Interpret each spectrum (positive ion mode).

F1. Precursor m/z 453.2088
123.0418   92 | 177.0883   42 <C9H14NaO2+> | 181.0840   72 | 183.0662   35 | 193.0807   37 | 195.0669   34 | 195.1013   37 | 207.0976   49 | 209.0797   35 | 221.1121   45 | 223.0952   67 <C12H15O4+> | 237.1096   100 | 251.0884   34 <C11H16NaO5+> | 251.1263   51 <C14H19O4+> | 267.1224   59 <C14H19O5+ loss of C7H15NaO4> | 323.1494   45 <C17H23O6+ loss of C4H11NaO3> | 451.2611   72 | 453.2087   47 <precursor>
-> Ion formula probably C21H34NaO9+. This scan alone may not settle the call. It comes off at 12.0 min.

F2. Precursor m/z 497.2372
90.9767   44 | 121.0630   46 <C6H10NaO+> | 123.0427   99 | 158.9624   61 | 163.0705   40 | 179.0700   41 <C10H11O3+> | 181.0835   100 | 195.0973   55 | 197.0801   47 | 209.0797   73 | 221.1142   49 <C11H18NaO3+> | 223.0939   50 <C10H16NaO4+> | 253.1047   37 <C11H18NaO5+> | 255.1175   55 <C20H15+> | 265.1063   40 <C14H17O5+> | 295.1501   44 <C14H24NaO5+> | 494.5703   47 | 495.3237   41
-> Ion C23H38NaO10+, likely [M+Na]+ of C23H38O10; structure open. This scan alone may not settle the call. It comes off at 12.2 min.

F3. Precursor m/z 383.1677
121.0619   58 <C6H10NaO+> | 123.0415   100 | 137.0571   100 | 179.0652   70 | 179.1084   64 | 181.0831   79 | 183.0641   60 <C9H11O4+> | 193.0833   65 <C9H14NaO3+ loss of C8H14O5> | 195.1012   99 | 209.0779   65 | 223.0975   83 | 237.1119   66 | 253.1069   39 <C13H17O5+ loss of C4H11NaO3> | 255.1197   76 <C11H20NaO5+ loss of C6H8O3> | 263.1314   40 | 323.1508   46 | 381.1899   56 | 381.2314   44
-> Ion C17H28NaO8+, likely [M+Na]+ of C17H28O8; structure open. This scan alone may not settle the call. It comes off at 11.7 min.

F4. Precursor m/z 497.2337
123.0398   100 | 137.0566   26 | 163.0693   22 | 177.0871   26 | 179.1024   23 | 181.0803   40 | 193.0836   49 <C9H14NaO3+> | 195.0977   40 | 209.0781   43 | 223.0945   43 <C10H16NaO4+> | 235.1312   29 <C12H20NaO3+> | 237.1060   62 | 239.1220   23 | 251.1255   35 <C12H20NaO4+> | 253.1033   29 <C11H18NaO5+> | 267.1199   35 <C12H20NaO5+> | 293.1368   24 | 309.1661   24 <C15H26NaO5+ loss of C8H12O5>
-> Ion C23H38NaO10+, likely [M+Na]+ of C23H38O10; structure open. This scan alone may not settle the call. It comes off at 11.9 min.

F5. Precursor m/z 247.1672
83.0608   2 | 107.0593   9 <C6H7N2+ loss of C6H12N4> | 124.0866   100 <C6H10N3+ loss of C6H9N3> | 125.0882   5 | 148.0869   20 <C8H10N3+ loss of C4H9N3> | 149.0894   2 | 165.1132   10 <C8H13N4+ loss of C4H6N2> | 189.1121   3
-> Ion formula probably C12H19N6+. It comes off at 12.3 min.

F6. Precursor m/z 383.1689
121.0633   47 | 123.0406   93 | 137.0594   41 | 163.0715   33 | 179.0682   34 <C8H12NaO3+> | 179.1030   43 <C9H16NaO2+> | 193.0835   49 <C9H14NaO3+ loss of C8H14O5> | 195.0998   52 | 197.0805   64 | 209.0775   83 | 211.0929   30 <C9H16NaO4+ loss of C8H12O4> | 223.0917   100 | 237.1102   68 | 255.1191   29 <C11H20NaO5+ loss of C6H8O3> | 295.1499   33 <C14H24NaO5+ loss of C3H4O3> | 311.1486   29 <C16H23O6+ loss of CH5NaO2> | 323.1505   66 | 381.1914   59
-> Ion C17H28NaO8+, likely [M+Na]+ of C17H28O8; structure open. This scan alone may not settle the call. It comes off at 12.2 min.

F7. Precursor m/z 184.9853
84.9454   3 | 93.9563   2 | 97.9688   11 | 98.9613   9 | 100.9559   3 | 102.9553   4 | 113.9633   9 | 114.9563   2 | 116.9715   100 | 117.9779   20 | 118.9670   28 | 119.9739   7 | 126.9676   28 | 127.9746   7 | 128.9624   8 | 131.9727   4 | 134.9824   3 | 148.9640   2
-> Reads as inorganic or metal-containing ion. It comes off at 12.4 min.

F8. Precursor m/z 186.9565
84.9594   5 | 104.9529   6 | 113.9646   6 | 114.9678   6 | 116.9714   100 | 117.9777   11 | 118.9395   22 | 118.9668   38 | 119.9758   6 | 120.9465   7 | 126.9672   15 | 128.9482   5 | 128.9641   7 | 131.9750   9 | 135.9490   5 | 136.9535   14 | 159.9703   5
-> Reads as inorganic or metal-containing ion. It comes off at 12.6 min.

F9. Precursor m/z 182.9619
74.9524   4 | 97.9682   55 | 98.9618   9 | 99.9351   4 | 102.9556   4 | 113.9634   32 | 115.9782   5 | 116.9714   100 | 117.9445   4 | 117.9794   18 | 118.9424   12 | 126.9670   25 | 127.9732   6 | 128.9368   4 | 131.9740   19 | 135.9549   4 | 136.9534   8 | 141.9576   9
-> Reads as inorganic or metal-containing ion. It comes off at 12.4 min.

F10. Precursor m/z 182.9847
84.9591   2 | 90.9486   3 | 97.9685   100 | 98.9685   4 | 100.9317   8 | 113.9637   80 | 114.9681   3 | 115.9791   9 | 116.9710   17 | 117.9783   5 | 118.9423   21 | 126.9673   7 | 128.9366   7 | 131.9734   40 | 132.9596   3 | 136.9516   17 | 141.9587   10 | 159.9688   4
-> Reads as inorganic or metal-containing ion. It comes off at 12.5 min.

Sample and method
MS platform: maXis
Material: synthetic N-acyl amide mixture from C12:1 fatty acid
Method: LC-MS/MS positive mode, maXis Q-ToF
Run type: standard
Study: Synthetic mixtures of acyl amides
Repository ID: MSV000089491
